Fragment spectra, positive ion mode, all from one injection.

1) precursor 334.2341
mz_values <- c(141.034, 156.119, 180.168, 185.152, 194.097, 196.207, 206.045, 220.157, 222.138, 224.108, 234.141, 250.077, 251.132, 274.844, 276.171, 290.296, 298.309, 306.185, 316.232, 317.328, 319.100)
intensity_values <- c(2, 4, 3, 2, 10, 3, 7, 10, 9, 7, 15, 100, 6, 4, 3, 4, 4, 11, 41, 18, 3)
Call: The ion is C18H33NNaO3+. Another ion of the same compound would help confirm this. Elutes at 7.8 min.

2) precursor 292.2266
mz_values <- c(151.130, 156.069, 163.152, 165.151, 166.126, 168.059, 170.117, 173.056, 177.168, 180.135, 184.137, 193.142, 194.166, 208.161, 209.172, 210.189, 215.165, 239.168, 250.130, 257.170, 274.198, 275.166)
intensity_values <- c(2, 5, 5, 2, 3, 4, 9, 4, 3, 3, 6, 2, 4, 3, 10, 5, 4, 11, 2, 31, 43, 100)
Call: Tentative composition C18H30NO2+. Much of the strong signal is not assigned to this ion. Elutes at 7.1 min.

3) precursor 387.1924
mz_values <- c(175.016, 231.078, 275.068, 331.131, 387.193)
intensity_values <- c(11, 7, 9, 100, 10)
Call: Losses from the precursor: C4H8 to 331.131. Formula candidates: C19H32O6P+ (score 0.52, explains 100%). If C19H32O6P+: main product ions: 331.131 C15H24O6P+, 275.068 C11H16O6P+, 231.078 C10H16O4P+, 175.016 C6H8O4P+. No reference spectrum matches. Elutes at 8.7 min.

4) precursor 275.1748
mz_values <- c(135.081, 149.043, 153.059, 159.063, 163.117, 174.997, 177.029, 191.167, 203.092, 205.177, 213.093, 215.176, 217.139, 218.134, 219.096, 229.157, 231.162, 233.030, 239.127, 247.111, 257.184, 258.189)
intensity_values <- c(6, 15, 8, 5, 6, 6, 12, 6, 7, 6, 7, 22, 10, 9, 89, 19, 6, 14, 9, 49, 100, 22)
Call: Tentative composition C16H23N2O2+. A better scan would help confirm this. Much of the strong signal is not assigned to this ion. Elutes at 8.5 min.

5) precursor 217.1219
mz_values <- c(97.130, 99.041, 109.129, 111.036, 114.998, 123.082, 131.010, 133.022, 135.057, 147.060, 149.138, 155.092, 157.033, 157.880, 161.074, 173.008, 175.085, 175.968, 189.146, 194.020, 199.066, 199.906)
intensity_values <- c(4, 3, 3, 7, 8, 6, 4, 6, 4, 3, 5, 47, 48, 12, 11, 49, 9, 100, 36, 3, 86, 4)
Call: Tentative composition C14H17O2+. A better scan would help confirm this. Much of the strong signal is not assigned to this ion. Elutes at 7.4 min.

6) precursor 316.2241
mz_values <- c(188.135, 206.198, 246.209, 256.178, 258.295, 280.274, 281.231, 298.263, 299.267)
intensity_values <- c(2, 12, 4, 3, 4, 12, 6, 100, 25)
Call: The ion is C18H31NNaO2+. Another ion of the same compound would help confirm this. Much of the strong signal is not assigned to this ion. Elutes at 8.7 min.

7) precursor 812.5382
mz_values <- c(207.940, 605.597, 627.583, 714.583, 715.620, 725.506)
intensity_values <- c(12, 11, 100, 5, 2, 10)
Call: Tentative composition C44H79NO10P+. A better scan would help confirm this. Elutes at 8.1 min.

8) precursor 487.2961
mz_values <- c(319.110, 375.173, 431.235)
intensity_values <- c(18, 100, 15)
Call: Tentatively CC(C)(C)c1cc2c(c(C(C)(C)C)c1)OP(=O)(O)Oc1c(cc(C(C)(C)C)cc1C(C)(C)C)C2 (C29H43O4P, [M+H]+). Class: Organic phosphoric acids and derivatives. Elutes at 7.5 min.
Chance of each structure for C29H43O4P [M+H]+: 54% CC(C)(C)c1cc2c(c(C(C)(C)C)c1)OP(=O)(O)Oc1c(cc(C(C)(C)C)cc1C(C)(C)C)C2 | 4% CC(C)(C)c1ccc2c(C(C)(C)C)c1Cc1c(C(C)(C)C)ccc(c1C(C)(C)C)OP(=O)(O)O2 | 4% COP1(=O)Oc2c(cc(C(C)(C)C)cc2C(C)(C)C)-c2cc(C(C)(C)C)cc(C(C)(C)C)c2O1 | 4% CC(C)(C)c1cc2c(c(C(C)(C)C)c1)Cc1c(cc(C(C)(C)C)cc1C(C)(C)C)OP(=O)(O)O2 | 34% not listed
Peaks: m/z 319.110 C17H20O4P+ (C12H24 lost) | m/z 375.173 C21H28O4P+ (C8H16 lost) | m/z 431.235 C25H36O4P+ (C4H8 lost)

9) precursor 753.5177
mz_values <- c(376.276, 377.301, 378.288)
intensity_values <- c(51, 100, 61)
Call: Formula candidates: C48H69N2O5+ (score 0.10, explains 88%). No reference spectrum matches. Elutes at 8.1 min.

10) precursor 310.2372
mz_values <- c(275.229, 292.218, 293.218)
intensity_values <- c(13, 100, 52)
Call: The ion is C18H32NO3+. A better scan would help confirm this. Much of the strong signal is not assigned to this ion. Elutes at 8.0 min.

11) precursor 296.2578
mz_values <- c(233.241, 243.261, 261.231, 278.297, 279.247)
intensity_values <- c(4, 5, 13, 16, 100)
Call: The ion is C18H34NO2+. A better scan would help confirm this. Much of the strong signal is not assigned to this ion. Elutes at 7.0 min.

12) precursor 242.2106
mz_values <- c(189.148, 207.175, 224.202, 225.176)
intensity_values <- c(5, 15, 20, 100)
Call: Tentative composition C14H28NO2+. Much of the strong signal is not assigned to this ion. Elutes at 8.0 min.

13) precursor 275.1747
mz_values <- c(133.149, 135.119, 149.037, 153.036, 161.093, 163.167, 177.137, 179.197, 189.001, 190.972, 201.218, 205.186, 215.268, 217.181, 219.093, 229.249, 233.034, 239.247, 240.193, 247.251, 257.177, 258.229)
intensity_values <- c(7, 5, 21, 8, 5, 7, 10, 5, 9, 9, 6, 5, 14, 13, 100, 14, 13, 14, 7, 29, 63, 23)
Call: Tentative composition C16H23N2O2+. A better scan would help confirm this. Much of the strong signal is not assigned to this ion. Elutes at 7.4 min.

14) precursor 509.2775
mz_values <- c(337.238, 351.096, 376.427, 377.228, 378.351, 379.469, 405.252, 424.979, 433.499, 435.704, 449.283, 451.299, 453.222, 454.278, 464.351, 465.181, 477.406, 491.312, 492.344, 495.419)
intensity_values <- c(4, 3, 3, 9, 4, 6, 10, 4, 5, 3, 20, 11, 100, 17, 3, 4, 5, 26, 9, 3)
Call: Tentative composition C29H43NaO4P+. Another ion of the same compound would help confirm this. Elutes at 8.1 min.

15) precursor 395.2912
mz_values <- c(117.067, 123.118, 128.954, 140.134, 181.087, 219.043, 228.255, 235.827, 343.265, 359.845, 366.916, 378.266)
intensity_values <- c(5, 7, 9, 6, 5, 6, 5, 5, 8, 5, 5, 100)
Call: Tentative composition C23H35N6+. A better scan would help confirm this. Elutes at 8.5 min.
Peaks: m/z 123.118 C9H15+ | m/z 378.266 C23H32N5+ (NH3 lost)

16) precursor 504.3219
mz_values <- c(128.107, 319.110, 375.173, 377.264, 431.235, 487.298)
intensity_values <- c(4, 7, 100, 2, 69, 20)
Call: Tentative composition C29H47NO4P+. Elutes at 8.4 min.
Chance of each structure for C29H43O4P [M+NH4]+: 47% CC(C)(C)c1cc2c(c(C(C)(C)C)c1)OP(=O)(O)Oc1c(cc(C(C)(C)C)cc1C(C)(C)C)C2 | 53% not listed
Peaks: m/z 319.110 C17H20O4P+ (C12H27N lost) | m/z 375.173 C21H28O4P+ (C8H19N lost) | m/z 431.235 C25H36O4P+ (C4H11N lost) | m/z 487.298 C29H44O4P+ (NH3 lost)

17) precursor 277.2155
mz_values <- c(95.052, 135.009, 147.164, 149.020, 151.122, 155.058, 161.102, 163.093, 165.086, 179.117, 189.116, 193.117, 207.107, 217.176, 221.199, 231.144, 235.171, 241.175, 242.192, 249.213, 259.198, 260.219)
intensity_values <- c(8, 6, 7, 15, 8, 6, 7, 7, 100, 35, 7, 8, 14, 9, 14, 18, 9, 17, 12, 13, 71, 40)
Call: The ion is C18H29O2+. A better scan would help confirm this. Much of the strong signal is not assigned to this ion. Elutes at 7.9 min.

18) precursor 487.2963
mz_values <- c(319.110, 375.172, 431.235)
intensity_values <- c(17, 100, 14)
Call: Tentatively CC(C)(C)c1cc2c(c(C(C)(C)C)c1)OP(=O)(O)Oc1c(cc(C(C)(C)C)cc1C(C)(C)C)C2 (C29H43O4P, [M+H]+). Class: Organic phosphoric acids and derivatives. Elutes at 8.6 min.
Chance of each structure for C29H43O4P [M+H]+: 54% CC(C)(C)c1cc2c(c(C(C)(C)C)c1)OP(=O)(O)Oc1c(cc(C(C)(C)C)cc1C(C)(C)C)C2 | 4% CC(C)(C)c1ccc2c(C(C)(C)C)c1Cc1c(C(C)(C)C)ccc(c1C(C)(C)C)OP(=O)(O)O2 | 4% COP1(=O)Oc2c(cc(C(C)(C)C)cc2C(C)(C)C)-c2cc(C(C)(C)C)cc(C(C)(C)C)c2O1 | 4% CC(C)(C)c1cc2c(c(C(C)(C)C)c1)Cc1c(cc(C(C)(C)C)cc1C(C)(C)C)OP(=O)(O)O2 | 34% not listed
Peaks: m/z 319.110 C17H20O4P+ (C12H24 lost) | m/z 375.172 C21H28O4P+ (C8H16 lost) | m/z 431.235 C25H36O4P+ (C4H8 lost)

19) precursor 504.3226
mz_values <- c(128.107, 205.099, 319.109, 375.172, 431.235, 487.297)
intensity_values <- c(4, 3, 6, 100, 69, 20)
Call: Tentative composition C29H47NO4P+. Elutes at 7.2 min.
Chance of each structure for C29H43O4P [M+NH4]+: 47% CC(C)(C)c1cc2c(c(C(C)(C)C)c1)OP(=O)(O)Oc1c(cc(C(C)(C)C)cc1C(C)(C)C)C2 | 53% not listed
Peaks: m/z 319.109 C17H20O4P+ (C12H27N lost) | m/z 375.172 C21H28O4P+ (C8H19N lost) | m/z 431.235 C25H36O4P+ (C4H11N lost) | m/z 487.297 C29H44O4P+ (NH3 lost)

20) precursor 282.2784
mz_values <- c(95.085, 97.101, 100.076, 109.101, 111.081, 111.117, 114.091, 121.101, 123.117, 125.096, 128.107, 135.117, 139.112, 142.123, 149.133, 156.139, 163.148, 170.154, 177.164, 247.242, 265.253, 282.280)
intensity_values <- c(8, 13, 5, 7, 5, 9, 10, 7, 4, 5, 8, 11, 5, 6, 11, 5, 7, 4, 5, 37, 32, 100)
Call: A weak lead: FA 18:1 amide, C18H35NO, [M+H]+. Elutes at 7.5 min.
Peaks: m/z 95.085 C7H11+ (C11H25NO lost) | m/z 97.101 C7H13+ (C11H23NO lost) | m/z 100.076 C5H10NO+ (C13H26 lost) | m/z 109.101 C8H13+ (C10H23NO lost) | m/z 111.081 C7H11O+ (C11H25N lost) | m/z 111.117 C8H15+ (C10H21NO lost) | m/z 114.091 C6H12NO+ (C12H24 lost) | m/z 121.101 C9H13+ (C9H23NO lost) | m/z 123.117 C9H15+ (C9H21NO lost) | m/z 125.096 C8H13O+ (C10H23N lost) | m/z 128.107 C7H14NO+ (C11H22 lost) | m/z 135.117 C10H15+ (C8H21NO lost) | m/z 139.112 C9H15O+ (C9H21N lost) | m/z 142.123 C8H16NO+ (C10H20 lost) | m/z 149.133 C11H17+ (C7H19NO lost) | m/z 156.139 C9H18NO+ (C9H18 lost) | m/z 170.154 C10H20NO+ (C8H16 lost) | m/z 247.242 C18H31+ (H2O + NH3 lost) | m/z 265.253 C18H33O+ (NH3 lost) | m/z 282.280 C18H36NO+ (precursor)

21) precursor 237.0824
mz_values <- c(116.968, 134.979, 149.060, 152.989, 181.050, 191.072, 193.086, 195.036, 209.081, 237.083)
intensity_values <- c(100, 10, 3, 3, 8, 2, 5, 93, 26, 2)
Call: Probably not a sample metabolite as such: calcium adduct ion, CaC8H21O3S+. Elutes at 7.8 min.

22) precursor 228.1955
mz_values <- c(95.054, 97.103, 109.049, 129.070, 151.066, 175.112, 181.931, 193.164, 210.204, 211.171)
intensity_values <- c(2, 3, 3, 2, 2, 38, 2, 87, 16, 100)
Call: Tentative composition C13H26NO2+. Much of the strong signal is not assigned to this ion. Elutes at 7.0 min.

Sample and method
Source: Homo sapiens
MS platform: LTQ Orbitrap Velos
Study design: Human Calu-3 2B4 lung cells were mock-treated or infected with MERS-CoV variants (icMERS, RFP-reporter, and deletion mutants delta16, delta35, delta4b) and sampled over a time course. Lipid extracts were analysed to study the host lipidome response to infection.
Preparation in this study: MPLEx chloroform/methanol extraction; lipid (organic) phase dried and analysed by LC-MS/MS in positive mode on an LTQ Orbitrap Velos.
Time: 3 hours
Method: lipidomics, positive mode
Treatment: MERS-CoV expressing RFP infection
Material: Calu-3 2B4 cells
Dataset: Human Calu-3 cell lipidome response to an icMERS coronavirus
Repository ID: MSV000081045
